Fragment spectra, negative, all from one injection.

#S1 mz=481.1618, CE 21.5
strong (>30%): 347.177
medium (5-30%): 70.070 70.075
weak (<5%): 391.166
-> Candidate ion formulas, none certain: C25H25N2O8-, score 0.77. Top candidate: [M-H]- of C25H26N2O8. Retention time: 28.7 min.

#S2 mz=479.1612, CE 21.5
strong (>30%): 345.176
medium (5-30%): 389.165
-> Not annotated. Retention time: 28.5 min.

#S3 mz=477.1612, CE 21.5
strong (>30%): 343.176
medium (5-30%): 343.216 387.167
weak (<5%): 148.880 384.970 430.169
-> Not annotated. Retention time: 29.0 min.

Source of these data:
Source: Solanum lycopersicum
Acquired on: Thermo Q Exactive Plus Orbitrap
Study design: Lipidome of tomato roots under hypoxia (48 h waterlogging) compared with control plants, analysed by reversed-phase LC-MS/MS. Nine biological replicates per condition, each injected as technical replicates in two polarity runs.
Sample metadata: method: C30 reversed phase, negative mode; treatment: hypoxia (48 h waterlogging); extract: isopropanol/chloroform/methanol lipid extraction; strain: Moneymaker; material: roots
Data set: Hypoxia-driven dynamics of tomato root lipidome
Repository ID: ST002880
